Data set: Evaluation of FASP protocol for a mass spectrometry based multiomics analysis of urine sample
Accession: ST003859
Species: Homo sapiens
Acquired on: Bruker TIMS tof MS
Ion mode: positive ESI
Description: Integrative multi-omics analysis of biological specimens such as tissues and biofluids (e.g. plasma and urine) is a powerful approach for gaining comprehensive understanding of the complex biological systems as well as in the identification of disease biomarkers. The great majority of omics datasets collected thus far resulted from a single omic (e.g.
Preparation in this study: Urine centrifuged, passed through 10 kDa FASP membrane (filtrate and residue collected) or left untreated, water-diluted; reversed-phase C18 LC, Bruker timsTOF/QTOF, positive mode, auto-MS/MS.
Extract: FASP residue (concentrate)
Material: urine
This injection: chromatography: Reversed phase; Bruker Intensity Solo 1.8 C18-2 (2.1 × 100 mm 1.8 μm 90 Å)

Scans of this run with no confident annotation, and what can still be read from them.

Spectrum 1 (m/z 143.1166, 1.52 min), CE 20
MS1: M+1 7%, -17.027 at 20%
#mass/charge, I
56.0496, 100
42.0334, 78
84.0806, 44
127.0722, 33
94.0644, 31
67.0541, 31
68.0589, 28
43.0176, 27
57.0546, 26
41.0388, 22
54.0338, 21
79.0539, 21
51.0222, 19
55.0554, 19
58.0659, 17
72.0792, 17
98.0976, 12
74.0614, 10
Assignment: Best ion formula, uncertain: C7H15N2O+. (p = 0.90).
Annotated peaks: 41.0388 C3H5+; 42.0334 C2H4N+; 43.0176 C2H3O+; 51.0222 C4H3+ (C3H12N2O lost); 54.0338 C3H4N+ (C4H11NO lost); 56.0496 C3H6N+ (C4H9NO lost); 67.0541 C5H7+ (C2H8N2O lost); 79.0539 C6H7+ (CH8N2O lost); 84.0806 C5H10N+ (C2H5NO lost); 94.0644 C6H8N+ (CH7NO lost)

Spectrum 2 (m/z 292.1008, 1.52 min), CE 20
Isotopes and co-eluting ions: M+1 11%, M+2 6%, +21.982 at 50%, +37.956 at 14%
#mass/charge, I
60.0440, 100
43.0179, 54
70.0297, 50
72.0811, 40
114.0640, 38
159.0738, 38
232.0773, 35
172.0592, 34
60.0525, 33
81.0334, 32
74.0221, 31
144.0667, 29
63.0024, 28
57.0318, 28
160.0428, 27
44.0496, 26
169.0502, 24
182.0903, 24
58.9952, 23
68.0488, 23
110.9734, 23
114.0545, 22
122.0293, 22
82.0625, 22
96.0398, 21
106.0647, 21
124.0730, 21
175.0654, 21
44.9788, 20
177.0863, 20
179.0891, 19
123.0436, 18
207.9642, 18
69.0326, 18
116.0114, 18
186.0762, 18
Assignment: Best ion formula, uncertain: C11H18NO8+. This scan alone may not settle the call.

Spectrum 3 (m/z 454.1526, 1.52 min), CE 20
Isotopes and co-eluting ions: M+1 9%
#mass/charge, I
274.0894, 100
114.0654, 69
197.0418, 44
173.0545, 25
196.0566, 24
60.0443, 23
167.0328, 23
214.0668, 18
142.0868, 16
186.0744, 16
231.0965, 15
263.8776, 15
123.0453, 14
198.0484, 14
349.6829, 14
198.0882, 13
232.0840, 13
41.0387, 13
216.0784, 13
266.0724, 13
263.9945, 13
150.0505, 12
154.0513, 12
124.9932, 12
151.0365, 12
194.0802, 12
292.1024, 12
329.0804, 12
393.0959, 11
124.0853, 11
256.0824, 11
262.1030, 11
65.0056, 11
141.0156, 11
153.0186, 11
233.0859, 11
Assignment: Best ion formula, uncertain: C17H28NO13+. This scan alone may not settle the call.

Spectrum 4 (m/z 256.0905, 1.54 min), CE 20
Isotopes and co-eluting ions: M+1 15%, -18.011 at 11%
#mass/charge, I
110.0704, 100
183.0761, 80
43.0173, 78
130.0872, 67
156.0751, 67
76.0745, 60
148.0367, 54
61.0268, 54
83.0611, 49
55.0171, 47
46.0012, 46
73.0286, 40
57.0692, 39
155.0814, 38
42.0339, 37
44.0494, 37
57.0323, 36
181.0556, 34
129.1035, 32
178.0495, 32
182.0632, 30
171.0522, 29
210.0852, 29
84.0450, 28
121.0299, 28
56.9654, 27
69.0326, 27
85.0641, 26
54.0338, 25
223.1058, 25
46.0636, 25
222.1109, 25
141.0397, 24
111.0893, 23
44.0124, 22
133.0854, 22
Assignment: Composition C10H14N3O5+; not identified further. This scan alone may not settle the call. (p = 0.91).
Annotated peaks: 42.0339 C2H4N+; 43.0173 C2H3O+; 44.0124 CH2NO+; 44.0494 C2H6N+; 54.0338 C3H4N+; 55.0171 C3H3O+; 57.0323 C3H5O+; 57.0692 C4H9+; 69.0326 C4H5O+; 73.0286 C3H5O2+; 76.0745 C3H10NO+; 85.0641 C5H9O+; 110.0704 C5H8N3+; 156.0751 C6H10N3O2+; 171.0522 C7H9NO4+•; 178.0495 C9H8NO3+ (CH6N2O2 lost); 210.0852 C9H12N3O3+ (CH2O2 lost)

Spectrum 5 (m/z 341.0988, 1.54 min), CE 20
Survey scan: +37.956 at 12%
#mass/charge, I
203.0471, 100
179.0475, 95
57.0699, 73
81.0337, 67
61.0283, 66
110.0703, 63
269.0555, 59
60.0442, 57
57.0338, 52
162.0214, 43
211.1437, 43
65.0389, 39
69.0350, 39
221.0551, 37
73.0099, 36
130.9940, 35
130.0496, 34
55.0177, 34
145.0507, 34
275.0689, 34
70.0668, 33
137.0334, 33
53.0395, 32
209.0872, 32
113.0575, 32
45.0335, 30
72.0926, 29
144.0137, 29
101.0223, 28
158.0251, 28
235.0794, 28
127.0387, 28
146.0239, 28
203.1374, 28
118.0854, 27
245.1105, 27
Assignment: Neutral losses: C6H10O5 to 179.0475. By mass alone: 118.0854 C5H12NO2+, 110.0703 C5H8N3+, 101.0223 C4H5O3+, 61.0283 C2H5O2+, 60.0442 C2H6NO+, 57.0699 C4H9+, 55.0177 C3H3O+, 45.0335 C2H5O+. Commonly read as 110.0703 (histidine immonium), though other structures fit.

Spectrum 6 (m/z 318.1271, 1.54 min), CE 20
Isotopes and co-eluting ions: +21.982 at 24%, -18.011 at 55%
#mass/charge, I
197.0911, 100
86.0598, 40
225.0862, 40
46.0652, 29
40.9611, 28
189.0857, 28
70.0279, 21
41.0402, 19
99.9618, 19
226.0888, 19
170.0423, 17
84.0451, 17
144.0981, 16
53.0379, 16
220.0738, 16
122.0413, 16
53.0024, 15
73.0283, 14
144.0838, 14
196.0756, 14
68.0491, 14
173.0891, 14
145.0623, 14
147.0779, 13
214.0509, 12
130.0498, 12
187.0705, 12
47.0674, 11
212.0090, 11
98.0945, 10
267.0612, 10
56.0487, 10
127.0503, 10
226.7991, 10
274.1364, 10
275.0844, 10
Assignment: Neutral losses: C5H7NO3 to 189.0857. By mass alone: 86.0598 C4H8NO+, 73.0283 C3H5O2+, 70.0279 C3H4NO+, 68.0491 C4H6N+, 56.0487 C3H6N+, 53.0379 C4H5+, 46.0652 C2H8N+.

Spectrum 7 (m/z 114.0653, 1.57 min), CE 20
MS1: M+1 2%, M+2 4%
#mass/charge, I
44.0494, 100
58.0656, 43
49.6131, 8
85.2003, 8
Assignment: [M+H]+ of C4H7N3O; best candidate, uncertain: Creatinine, CN1CC(=O)NC1=N. This scan alone may not settle the call. (p = 0.54).
Annotated peaks: 44.0494 C2H6N+ (C2H2N2O lost); 58.0656 C3H8N+ (CN2O lost)
Chance of each structure for C4H7N3O [M+H]+: Creatinine, CN1CC(=O)NC1=N 54%; Cc1[nH]c(N)nc1O (in silico) 8%; something else 38%

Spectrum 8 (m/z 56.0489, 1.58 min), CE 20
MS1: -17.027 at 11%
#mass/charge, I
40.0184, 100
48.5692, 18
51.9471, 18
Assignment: Best ion formula, uncertain: C3H6N+. May be an in-source fragment. (p = 0.73).
Annotated peaks: 40.0184 C2H2N+ (CH4 lost)

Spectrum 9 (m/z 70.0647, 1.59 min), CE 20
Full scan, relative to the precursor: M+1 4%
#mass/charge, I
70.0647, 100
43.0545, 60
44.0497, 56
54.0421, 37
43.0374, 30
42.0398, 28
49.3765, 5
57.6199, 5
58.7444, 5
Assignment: Composition C4H8N+; not identified further. This scan alone may not settle the call. (p = 0.90).
Annotated peaks: 43.0545 C3H7+ (HCN lost); 44.0497 C2H6N+ (C2H2 lost); 70.0647 C4H8N+ (precursor)

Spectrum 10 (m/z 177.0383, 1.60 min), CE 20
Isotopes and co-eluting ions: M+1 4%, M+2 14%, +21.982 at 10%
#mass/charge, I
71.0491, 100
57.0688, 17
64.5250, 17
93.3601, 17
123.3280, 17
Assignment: Composition C6H9O6+; not identified further. This scan alone may not settle the call. (p = 0.95).
Annotated peaks: 71.0491 C4H7O+

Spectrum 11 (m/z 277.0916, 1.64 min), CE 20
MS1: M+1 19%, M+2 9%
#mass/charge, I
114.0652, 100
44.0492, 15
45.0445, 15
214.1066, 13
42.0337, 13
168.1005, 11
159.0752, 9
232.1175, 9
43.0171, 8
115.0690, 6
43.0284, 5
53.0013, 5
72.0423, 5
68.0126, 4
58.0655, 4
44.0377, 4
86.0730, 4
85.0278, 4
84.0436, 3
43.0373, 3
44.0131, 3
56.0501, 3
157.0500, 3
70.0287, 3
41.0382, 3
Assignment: Best ion formula, uncertain: C12H13N4O4+. This scan alone may not settle the call. (p = 0.77).
Annotated peaks: 42.0337 C2H4N+; 43.0171 C2H3O+; 44.0492 C2H6N+; 53.0013 C3HO+; 68.0126 C3H2NO+; 114.0652 C4H8N3O+

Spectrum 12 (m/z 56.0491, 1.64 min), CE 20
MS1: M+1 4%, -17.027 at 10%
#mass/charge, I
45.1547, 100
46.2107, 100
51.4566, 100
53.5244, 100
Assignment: Best ion formula, uncertain: C3H6N+. May be an in-source fragment. Much of the strong signal is not assigned to this ion.

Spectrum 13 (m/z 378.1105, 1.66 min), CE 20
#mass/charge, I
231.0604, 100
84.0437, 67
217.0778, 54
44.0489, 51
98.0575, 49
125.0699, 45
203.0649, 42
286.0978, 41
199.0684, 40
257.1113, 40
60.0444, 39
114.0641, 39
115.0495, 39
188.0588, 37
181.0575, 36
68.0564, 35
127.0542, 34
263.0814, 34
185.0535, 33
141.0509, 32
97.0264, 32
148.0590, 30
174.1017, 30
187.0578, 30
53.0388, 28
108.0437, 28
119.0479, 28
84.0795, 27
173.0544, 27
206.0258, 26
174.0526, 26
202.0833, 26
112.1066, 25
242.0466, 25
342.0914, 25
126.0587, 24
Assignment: Best ion formula, uncertain: C13H20N3O10+. (p = 0.58).
Annotated peaks: 44.0489 C2H6N+; 53.0388 C4H5+; 60.0444 C2H6NO+; 84.0437 C4H6NO+; 84.0795 C5H10N+; 97.0264 C3H3N3O+•; 108.0437 C6H6NO+; 115.0495 C4H7N2O2+; 119.0479 C8H7O+; 125.0699 C6H9N2O+; 127.0542 C10H7+; 148.0590 C5H10NO4+; 173.0544 C6H9N2O4+; 174.1017 C10H12N3+; 185.0535 C7H9N2O4+; 203.0649 C7H11N2O5+; 231.0604 C8H11N2O6+; 257.1113 C11H17N2O5+; 342.0914 C13H16N3O8+ (2 H2O lost)
Chance of each structure for C13H19N3O10 [M+H]+: Glu-Asp-Asp, NC(CCC(=O)O)C(=O)NC(CC(=O)O)C(=O)NC(CC(=O)O)C(=O)O 10%; Asp-Asp-Glu, NC(CC(=O)O)C(=O)NC(CC(=O)O)C(=O)NC(CCC(=O)O)C(=O)O 6%; something else 84%

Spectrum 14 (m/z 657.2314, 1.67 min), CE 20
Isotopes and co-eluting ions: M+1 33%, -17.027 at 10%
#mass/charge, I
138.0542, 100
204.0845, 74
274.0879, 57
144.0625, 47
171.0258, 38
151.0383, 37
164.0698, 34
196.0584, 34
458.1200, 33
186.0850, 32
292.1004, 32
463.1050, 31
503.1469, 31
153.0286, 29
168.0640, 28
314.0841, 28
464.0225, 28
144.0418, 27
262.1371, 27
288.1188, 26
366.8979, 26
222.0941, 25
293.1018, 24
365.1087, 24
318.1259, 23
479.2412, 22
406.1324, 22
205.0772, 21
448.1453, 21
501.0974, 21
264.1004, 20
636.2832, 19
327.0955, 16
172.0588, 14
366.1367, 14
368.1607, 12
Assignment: Best ion formula, uncertain: C25H41N2O18+. This scan alone may not settle the call. (p = 0.83).
Annotated peaks: 138.0542 C7H8NO2+; 151.0383 C8H7O3+; 153.0286 C6H5N2O3+; 164.0698 C9H10NO2+; 168.0640 C8H10NO3+; 172.0588 C7H10NO4+; 196.0584 C9H10NO4+; 204.0845 C8H14NO5+; 264.1004 C17H14NO2+; 288.1188 C13H20O7+•; 292.1004 C11H18NO8+; 293.1018 C18H15NO3+•; 314.0841 C13H16NO8+; 318.1259 C24H16N+; 327.0955 C17H15N2O5+; 366.1367 C14H24NO10+; 406.1324 C16H24NO11+; 463.1050 C18H23O14+
Chance of each structure for C25H42N2O19 [M+H-H2O]+: 6'-SLN, CC(=O)NC1C(O)OC(CO)C(OC2OC(COC3(C(=O)O)CC(O)C(NC(C)=O)C(C(O)C(O)CO)O3)C(O)C(O)C2O)C1O 6%; Adgggg, CC(=O)NC1C(O)CC(OC2C(O)C(CO)OC(OC3C(O)C(CO)OC(O)C3NC(C)=O)C2O)(C(=O)O)OC1C(O)C(O)CO 4%; something else 90%

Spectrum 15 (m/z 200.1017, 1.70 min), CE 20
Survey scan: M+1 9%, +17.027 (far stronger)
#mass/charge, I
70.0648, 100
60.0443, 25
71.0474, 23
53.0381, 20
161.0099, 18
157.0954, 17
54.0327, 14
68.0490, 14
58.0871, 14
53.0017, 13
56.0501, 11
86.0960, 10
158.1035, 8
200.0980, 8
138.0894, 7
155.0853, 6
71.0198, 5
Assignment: Tentatively Acetylcitrulline, CC(=O)NC(CCCNC(N)=O)C(=O)O or a related isomer (C8H15N3O4, [M+H-H2O]+). Class: Carboxylic acids and derivatives. This scan alone may not settle the call. (p = 0.56).
Annotated peaks: 53.0017 C3HO+; 53.0381 C4H5+; 54.0327 C3H4N+; 60.0443 C2H6NO+; 68.0490 C4H6N+; 70.0648 C4H8N+; 86.0960 C5H12N+; 157.0954 C7H13N2O2+ (HNCO lost)
Chance of each structure for C8H15N3O4 [M+H-H2O]+: Acetylcitrulline, CC(=O)NC(CCCNC(N)=O)C(=O)O 36%; something else 64%

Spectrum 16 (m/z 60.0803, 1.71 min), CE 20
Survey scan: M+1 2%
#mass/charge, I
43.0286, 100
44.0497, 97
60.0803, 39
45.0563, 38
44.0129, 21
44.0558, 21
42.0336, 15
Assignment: Composition C3H10N+; not identified further. This scan alone may not settle the call.
